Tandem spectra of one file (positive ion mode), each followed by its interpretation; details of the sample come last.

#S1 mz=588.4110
- mz 101.0607 abund 1000 = C5H9O2+
- mz 165.0925 abund 122 = C10H13O2+
- mz 233.1888 abund 312
- mz 277.2209 abund 278
- mz 393.9672 abund 86
- mz 558.0097 abund 114
- mz 588.4113 abund 309 = C31H58NO9+ (precursor)
Call: Best ion formula, uncertain: C31H58NO9+. A better scan would help confirm this. (p = 0.80). Elutes at 7.5 min.

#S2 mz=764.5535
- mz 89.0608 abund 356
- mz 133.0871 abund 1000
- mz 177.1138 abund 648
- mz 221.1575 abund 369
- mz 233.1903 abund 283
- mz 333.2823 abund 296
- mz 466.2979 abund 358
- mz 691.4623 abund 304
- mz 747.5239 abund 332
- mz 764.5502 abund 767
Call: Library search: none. No confident formula. Fragments with one fitting formula: 133.0871 C6H13O3+, 89.0608 C4H9O2+. Possible markers: 133.0871 (polyethylene glycol unit), 89.0608 (polyethylene glycol unit). Elutes at 7.7 min.

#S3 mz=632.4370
- mz 101.0603 abund 1000 = C5H9O2+
- mz 102.0646 abund 77
- mz 121.0657 abund 51 = C8H9O+
- mz 147.0814 abund 65 = C10H11O+
- mz 165.0901 abund 52
- mz 233.1897 abund 204
- mz 234.1939 abund 77
- mz 277.2163 abund 262 = C18H29O2+
- mz 278.2194 abund 78
- mz 632.4371 abund 320 = C33H62NO10+ (precursor)
Call: Tentatively CCCCCCCCc1ccc(OCCOCCOCCOCCOCCOCCOCCOCCC(=O)OCC)cc1 or a related isomer (C33H58O10, [M+NH4]+). (p = 0.51). Elutes at 7.4 min.
Possible structures for C33H58O10 [M+NH4]+ (probability): CCC(=O)OCCOCCOCCOCCOCCOCCOCCOCCOc1ccc(C(C)(C)CC(C)(C)C)cc1 (in silico): 8%; CCCCCCCCc1ccc(OCCOCCOCCOCCOCCOCCOCCOCCC(=O)OCC)cc1: 3%; none of these: 89%

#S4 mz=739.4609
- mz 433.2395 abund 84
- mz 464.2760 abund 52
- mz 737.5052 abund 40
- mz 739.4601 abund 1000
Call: The ion is C38H68NaO12+. Another ion of the same compound would help confirm this. Elutes at 7.6 min.

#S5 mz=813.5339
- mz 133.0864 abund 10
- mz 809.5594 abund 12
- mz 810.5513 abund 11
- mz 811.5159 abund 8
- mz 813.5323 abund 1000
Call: Best ion formula, uncertain: C42H78NaO13+. Another ion of the same compound would help confirm this. Elutes at 7.7 min.

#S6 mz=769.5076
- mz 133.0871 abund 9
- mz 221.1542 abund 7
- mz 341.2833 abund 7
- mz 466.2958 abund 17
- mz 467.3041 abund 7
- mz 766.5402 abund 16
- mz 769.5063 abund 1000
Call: The ion is C40H74NaO12+. Another ion of the same compound would help confirm this. Elutes at 7.7 min.

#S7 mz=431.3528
- mz 95.0866 abund 55 = C7H11+
- mz 123.0810 abund 65 = C8H11O+
- mz 151.0765 abund 1000 = C9H11O2+
- mz 152.0790 abund 145
- mz 177.0970 abund 56
- mz 221.1147 abund 61
- mz 222.1250 abund 71
Call: Ion C28H47O3+, likely [M+H]+ of C28H46O3; structure open. Likely class: Prenol lipids. (p = 0.84). Elutes at 7.4 min.
Possible structures for C28H46O3 [M+H]+ (probability): Cc1c(O)cc2c(c1C)OC(C)(CCCC(C)CCCC(C)CCCC(C)C=O)CC2 (in silico): 8%; Cc1c(O)cc2c(c1C)OC(C)(CCCC(C)CCCC(C)CCCC(C)C)CC2=O: 4%; Cc1c(O)cc2c(c1C)OC(C)(CCCC(C)CCCC(C)CCC1OC1(C)C)CC2 (in silico): 3%; none of these: 85%

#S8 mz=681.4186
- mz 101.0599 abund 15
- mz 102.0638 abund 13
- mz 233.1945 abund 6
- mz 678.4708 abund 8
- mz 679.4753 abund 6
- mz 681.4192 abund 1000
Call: The ion is C35H62NaO11+. Another ion of the same compound would help confirm this. Elutes at 7.4 min.

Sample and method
Sample origin: Homo sapiens
Mass spectrometer: maXis
Preparation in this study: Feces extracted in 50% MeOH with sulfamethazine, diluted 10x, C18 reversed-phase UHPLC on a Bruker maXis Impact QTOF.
Material: feces
Method: C18 RP-UHPLC, Bruker maXis Impact
Clinical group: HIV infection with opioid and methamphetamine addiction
Treatment: with buffer
Extract: 50% methanol
Dataset: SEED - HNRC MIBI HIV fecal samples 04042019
Tags: CMI, SEED, HIV, fecal, Human
